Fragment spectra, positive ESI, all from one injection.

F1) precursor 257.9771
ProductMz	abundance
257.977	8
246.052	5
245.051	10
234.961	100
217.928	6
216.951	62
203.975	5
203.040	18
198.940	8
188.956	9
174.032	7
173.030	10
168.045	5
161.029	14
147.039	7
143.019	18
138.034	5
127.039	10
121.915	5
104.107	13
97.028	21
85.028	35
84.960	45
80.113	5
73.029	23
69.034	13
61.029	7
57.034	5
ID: Likely inorganic or metal-containing ion. This scan alone may not settle the call. Confidence 0.78. tR 15 s.

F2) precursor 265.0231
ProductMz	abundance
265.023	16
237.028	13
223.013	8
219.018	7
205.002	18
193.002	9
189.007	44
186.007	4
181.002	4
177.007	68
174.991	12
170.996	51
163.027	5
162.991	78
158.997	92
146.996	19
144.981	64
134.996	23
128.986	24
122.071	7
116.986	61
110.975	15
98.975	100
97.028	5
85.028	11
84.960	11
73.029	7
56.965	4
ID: Reads as calcium adduct ion (CaC7H13O8+). Confidence 0.92. tR 17 s.

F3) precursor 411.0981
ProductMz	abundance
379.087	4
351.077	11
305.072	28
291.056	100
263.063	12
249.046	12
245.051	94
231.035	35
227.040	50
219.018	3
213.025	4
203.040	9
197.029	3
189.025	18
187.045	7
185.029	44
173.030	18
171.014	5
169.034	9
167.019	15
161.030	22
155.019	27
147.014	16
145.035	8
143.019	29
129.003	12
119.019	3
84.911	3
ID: Losses from the precursor: C2H4O2 to 351.077, C6H10O5 to 249.046, C6H12O6 to 231.035. Tentative formulas, best first: C19H20N2NaO5S+ (100% of fragment height). tR 17 s.

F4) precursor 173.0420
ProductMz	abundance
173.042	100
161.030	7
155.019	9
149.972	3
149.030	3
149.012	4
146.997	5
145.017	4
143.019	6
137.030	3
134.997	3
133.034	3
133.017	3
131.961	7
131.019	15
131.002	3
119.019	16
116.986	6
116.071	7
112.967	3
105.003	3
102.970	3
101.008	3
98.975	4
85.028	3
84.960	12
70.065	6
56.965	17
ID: Unassigned. tR 17 s.

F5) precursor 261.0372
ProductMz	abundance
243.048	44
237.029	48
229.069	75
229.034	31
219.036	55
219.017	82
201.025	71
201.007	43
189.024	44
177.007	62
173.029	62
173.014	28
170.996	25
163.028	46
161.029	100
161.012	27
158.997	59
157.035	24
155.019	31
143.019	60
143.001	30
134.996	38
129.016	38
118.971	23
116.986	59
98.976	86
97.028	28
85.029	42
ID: Ion formula probably C11H10NaO6+. This ion alone may not settle the call. Much of the strong signal is not assigned to this ion. tR 18 s.

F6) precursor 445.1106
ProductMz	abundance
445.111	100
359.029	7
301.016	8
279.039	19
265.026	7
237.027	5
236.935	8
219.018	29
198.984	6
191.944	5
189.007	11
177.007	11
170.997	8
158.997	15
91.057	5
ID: Likely metal adduct ion. Confidence 0.57. tR 18 s.

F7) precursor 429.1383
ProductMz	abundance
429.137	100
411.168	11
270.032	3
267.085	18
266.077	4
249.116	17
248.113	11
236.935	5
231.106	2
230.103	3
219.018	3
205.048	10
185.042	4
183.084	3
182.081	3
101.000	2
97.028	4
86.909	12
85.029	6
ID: Losses from the precursor: C6H10O5 to 267.085. By mass alone: 97.028 C5H5O2+, 85.029 C4H5O2+. tR 19 s.

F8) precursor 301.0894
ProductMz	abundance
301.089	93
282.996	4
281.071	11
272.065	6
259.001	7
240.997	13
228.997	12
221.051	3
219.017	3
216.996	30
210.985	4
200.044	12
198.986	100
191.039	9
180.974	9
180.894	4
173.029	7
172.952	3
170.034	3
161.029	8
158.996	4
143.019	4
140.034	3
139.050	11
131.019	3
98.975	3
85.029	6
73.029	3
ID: Ion formula probably C11H18NaO8+. This ion alone may not settle the call. Confidence 0.53. tR 19 s.
Fragment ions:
301.089 C11H18NaO8+ precursor
216.996 C5H6NaO8+ loss of C6H12
198.986 C5H4NaO7+
173.029 C3H9O8+
143.019 C2H7O7+
85.029 C4H5O2+

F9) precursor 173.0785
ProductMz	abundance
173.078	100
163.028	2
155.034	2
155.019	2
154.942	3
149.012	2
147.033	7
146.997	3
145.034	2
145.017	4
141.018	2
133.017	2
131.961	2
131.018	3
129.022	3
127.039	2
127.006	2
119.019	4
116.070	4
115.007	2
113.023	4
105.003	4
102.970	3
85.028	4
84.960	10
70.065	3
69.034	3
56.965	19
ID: By mass alone: 127.039 C6H7O3+, 116.070 C5H10NO2+, 113.023 C5H5O3+, 70.065 C4H8N+. tR 22 s.

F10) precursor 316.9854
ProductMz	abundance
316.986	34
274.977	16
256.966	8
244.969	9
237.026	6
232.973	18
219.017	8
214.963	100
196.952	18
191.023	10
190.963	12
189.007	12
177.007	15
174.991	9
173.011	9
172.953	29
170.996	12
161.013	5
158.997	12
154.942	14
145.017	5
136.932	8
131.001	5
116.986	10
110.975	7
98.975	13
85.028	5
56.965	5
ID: Likely inorganic or metal-containing ion. Confidence 0.80. tR 23 s.

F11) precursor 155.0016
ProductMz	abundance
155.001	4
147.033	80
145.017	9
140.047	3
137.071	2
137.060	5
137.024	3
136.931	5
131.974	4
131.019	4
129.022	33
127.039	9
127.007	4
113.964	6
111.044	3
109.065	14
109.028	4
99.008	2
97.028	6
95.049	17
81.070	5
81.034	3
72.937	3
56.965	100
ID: Reads as calcium adduct ion (CaC5H7O3+). Confidence 0.52. tR 25 s.

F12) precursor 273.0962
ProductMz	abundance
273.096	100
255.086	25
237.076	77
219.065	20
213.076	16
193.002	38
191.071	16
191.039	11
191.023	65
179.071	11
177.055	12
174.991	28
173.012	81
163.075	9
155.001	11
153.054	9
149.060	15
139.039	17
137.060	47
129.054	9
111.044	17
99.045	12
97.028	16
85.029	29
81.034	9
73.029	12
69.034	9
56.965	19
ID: Reads as calcium adduct ion (CaC6H21N2O7+). Confidence 0.55. tR 25 s.

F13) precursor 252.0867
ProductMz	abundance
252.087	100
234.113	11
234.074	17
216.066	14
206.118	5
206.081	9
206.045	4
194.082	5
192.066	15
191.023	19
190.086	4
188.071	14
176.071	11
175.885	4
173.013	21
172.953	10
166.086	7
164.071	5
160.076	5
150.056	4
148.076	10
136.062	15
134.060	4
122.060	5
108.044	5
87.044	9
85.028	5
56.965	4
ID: Ion formula probably C12H14NO5+. Confidence 0.63. tR 25 s.
Fragment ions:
252.087 C12H14NO5+ precursor
216.066 C12H10NO3+ loss of 2 H2O
206.081 C11H12NO3+ loss of CH2O2
206.045 C10H8NO4+ loss of C2H6O
192.066 C10H10NO3+ loss of C2H4O2
190.086 C11H12NO2+ loss of CH2O3
188.071 C11H10NO2+ loss of CH2O2 + H2O
176.071 C10H10NO2+ loss of C2H4O3
166.086 C9H12NO2+ loss of C3H2O3
164.071 C9H10NO2+ loss of C3H4O3
160.076 C10H10NO+ loss of C2H4O4
150.056 C8H8NO2+
148.076 C9H10NO+
134.060 C8H8NO+
122.060 C7H8NO+
108.044 C6H6NO+
87.044 C4H7O2+
85.028 C4H5O2+

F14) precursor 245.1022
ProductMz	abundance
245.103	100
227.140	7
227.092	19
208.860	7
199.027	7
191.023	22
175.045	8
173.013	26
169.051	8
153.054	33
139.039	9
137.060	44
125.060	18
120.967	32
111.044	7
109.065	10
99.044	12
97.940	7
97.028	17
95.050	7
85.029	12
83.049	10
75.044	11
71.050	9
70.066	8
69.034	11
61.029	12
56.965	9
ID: Losses from the precursor: H2O to 227.092, C6H10O4 to 99.044, C6H10O5 to 83.049. By mass alone: 169.051 C9H5N4+, 153.054 C8H9O3+, 139.039 C7H7O3+, 137.060 C8H9O2+, 125.060 C7H9O2+, 111.044 C6H7O2+, 109.065 C7H9O+, 99.044 C5H7O2+, 97.028 C5H5O2+, 95.050 C6H7O+, 85.029 C4H5O2+, 83.049 C5H7O+, 75.044 C3H7O2+, 71.050 C4H7O+, 70.066 C4H8N+, 69.034 C4H5O+. Possible markers: 70.066 (proline immonium). tR 26 s.

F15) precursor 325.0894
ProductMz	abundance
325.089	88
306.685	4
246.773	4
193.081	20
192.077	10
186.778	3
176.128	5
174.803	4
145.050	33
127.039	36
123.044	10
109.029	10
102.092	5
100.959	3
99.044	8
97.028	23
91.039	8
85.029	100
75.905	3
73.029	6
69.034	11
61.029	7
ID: Ion formula probably C13H18NaO8+. This ion alone may not settle the call. Confidence 0.74. tR 26 s.
Fragment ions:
325.089 C13H18NaO8+ precursor
145.050 C6H9O4+
127.039 C6H7O3+
123.044 C7H7O2+
109.029 C6H5O2+
99.044 C5H7O2+
97.028 C5H5O2+
91.039 C3H7O3+
85.029 C4H5O2+
73.029 C3H5O2+
69.034 C4H5O+
61.029 C2H5O2+

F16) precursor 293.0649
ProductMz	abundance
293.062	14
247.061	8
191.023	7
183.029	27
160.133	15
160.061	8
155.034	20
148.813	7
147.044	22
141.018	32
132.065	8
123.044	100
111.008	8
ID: By mass alone: 155.034 C7H7O4+, 141.018 C6H5O4+, 132.065 C5H10NO3+, 123.044 C7H7O2+, 111.008 C5H3O3+. tR 28 s.

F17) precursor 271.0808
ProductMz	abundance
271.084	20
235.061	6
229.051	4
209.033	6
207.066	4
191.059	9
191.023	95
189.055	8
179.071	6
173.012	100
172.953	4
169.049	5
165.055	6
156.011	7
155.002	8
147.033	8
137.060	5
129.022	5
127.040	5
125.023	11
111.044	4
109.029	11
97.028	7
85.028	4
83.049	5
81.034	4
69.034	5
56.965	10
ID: Losses from the precursor: C6H10O4 to 125.023, C6H10O5 to 109.029. By mass alone: 137.060 C8H9O2+, 125.023 C6H5O3+, 109.029 C6H5O2+, 97.028 C5H5O2+, 83.049 C5H7O+, 69.034 C4H5O+. tR 29 s.

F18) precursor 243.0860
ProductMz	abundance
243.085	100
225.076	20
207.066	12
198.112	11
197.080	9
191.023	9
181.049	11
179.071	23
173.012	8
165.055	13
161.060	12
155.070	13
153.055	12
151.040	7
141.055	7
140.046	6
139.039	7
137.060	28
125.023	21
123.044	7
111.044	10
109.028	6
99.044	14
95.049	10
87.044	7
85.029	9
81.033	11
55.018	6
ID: Ion C11H15O6+, likely [M+H]+ of C11H14O6; structure open. Confidence 0.80. tR 29 s.
Fragment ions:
243.085 C11H15O6+ precursor
225.076 C11H13O5+ loss of H2O
207.066 C11H11O4+ loss of 2 H2O
197.080 C10H13O4+ loss of CH2O2
181.049 C9H9O4+ loss of C2H6O2
179.071 C10H11O3+ loss of CH2O2 + H2O
165.055 C9H9O3+ loss of C2H6O3
161.060 C10H9O2+ loss of CH6O4
155.070 C8H11O3+ loss of C3H4O3
153.055 C8H9O3+ loss of C3H6O3
151.040 C8H7O3+ loss of C3H8O3
141.055 C7H9O3+
140.046 C7H8O3+•
139.039 C7H7O3+
137.060 C8H9O2+
125.023 C6H5O3+
123.044 C7H7O2+
111.044 C6H7O2+
109.028 C6H5O2+
99.044 C5H7O2+
95.049 C6H7O+
87.044 C4H7O2+
85.029 C4H5O2+
81.033 C5H5O+
55.018 C3H3O+

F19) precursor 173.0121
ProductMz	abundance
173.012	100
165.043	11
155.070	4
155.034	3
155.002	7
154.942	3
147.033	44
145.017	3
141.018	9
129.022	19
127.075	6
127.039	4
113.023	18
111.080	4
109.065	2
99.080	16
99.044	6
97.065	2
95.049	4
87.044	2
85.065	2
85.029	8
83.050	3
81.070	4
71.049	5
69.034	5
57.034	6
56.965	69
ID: Reads as calcium adduct ion (CaC5H9O4+). Confidence 0.53. tR 29 s.

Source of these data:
Sample origin: Homo sapiens
Acquired on: Q Exactive
Method: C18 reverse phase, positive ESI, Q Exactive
Material: nasal cavity swab
Extract: ethanol-water (1:1)
Treatment: bacteriophage therapy with antibiotics
Clinical group: Staphylococcus aureus device infection
Time: day 31
Study: Bacteriophage
MassIVE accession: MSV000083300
